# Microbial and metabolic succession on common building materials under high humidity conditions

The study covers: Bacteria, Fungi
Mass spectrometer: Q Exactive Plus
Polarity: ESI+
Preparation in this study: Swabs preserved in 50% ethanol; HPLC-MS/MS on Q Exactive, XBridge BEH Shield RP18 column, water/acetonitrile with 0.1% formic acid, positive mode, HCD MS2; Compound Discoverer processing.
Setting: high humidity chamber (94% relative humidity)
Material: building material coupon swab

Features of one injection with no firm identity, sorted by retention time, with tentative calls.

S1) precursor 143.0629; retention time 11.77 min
strong (>30%): 69.0453 [C3H5N2+ (C3H6S lost)] 143.0630 [C6H11N2S+ precursor]
medium (5-30%): 68.9041 75.0267 [C3H7S+ (C3H4N2 lost)] 85.0653 89.9084 125.8602
Assignment: Ion C6H11N2S+, likely [M+H]+ of C6H10N2S; structure open. Confidence 0.85.

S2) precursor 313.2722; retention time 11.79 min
strong (>30%): 91.0545 [C7H7+] 149.0229
medium (5-30%): 57.0705 [C4H9+] 71.0860 [C5H11+] 81.0702 [C6H9+] 95.0859 [C7H11+] 313.2727 [C19H37O3+ precursor]
weak (<5%): 67.0547 [C5H7+] 85.1017 [C6H13+] 109.1013
Assignment: A weak lead: MG 16:0, C19H38O4, [M+H-H2O]+. Confidence 0.57.

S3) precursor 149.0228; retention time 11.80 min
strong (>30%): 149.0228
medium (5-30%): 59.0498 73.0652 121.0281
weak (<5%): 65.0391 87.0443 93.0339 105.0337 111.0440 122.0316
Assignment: Composition C8H5O3+; not identified further.

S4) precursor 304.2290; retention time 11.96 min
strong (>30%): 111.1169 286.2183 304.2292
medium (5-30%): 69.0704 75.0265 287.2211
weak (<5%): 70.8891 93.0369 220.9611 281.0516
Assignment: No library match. Candidate ion formulas, none certain: C16H34NO2S+ (score 0.48, explains 76%). Neutral losses: H2O to 286.2183. By mass alone: 111.1169 C8H15+, 69.0704 C5H9+.

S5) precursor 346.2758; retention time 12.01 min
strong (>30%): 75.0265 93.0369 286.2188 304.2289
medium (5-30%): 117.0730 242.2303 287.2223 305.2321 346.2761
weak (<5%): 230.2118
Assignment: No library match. Candidate ion formulas, none certain: C19H40NO2S+ (score 0.29, explains 71%). Neutral losses: C3H6 to 304.2289.

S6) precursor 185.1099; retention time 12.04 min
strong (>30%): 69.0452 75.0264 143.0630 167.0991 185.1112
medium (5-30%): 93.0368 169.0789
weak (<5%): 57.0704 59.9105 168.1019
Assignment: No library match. Formula: undetermined. Neutral losses: H2O to 167.0991, C3H6 to 143.0630. By mass alone: 69.0452 C3H5N2+.

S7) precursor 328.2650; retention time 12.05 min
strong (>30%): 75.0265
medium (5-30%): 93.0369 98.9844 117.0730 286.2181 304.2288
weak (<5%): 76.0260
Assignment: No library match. Candidate ion formulas, none certain: C19H38NOS+ (score 0.21, explains 67%). Neutral losses: C3H6 to 286.2181.

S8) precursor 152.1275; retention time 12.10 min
strong (>30%): 73.0653 [C4H9O+ (C2H9NO2 lost)] 89.0601 [C4H9O2+ (C2H9NO lost)] 135.1011 [C6H15O3+ (NH3 lost)]
medium (5-30%): 59.0498 [C3H7O+ (C3H11NO2 lost)] 117.0911 [C6H13O2+ (H2O + NH3 lost)] 149.0234
weak (<5%): 74.0684
Assignment: [M+NH4]+ of C6H14O3, probably 2-(2-Ethoxyethoxy)ethanol, CCOCCOCCO. Likely class: Organooxygen compounds. Confidence 0.81.
Structure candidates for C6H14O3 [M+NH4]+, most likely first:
  2-(2-Ethoxyethoxy)ethanol, CCOCCOCCO: 0.81
  something else: 0.19
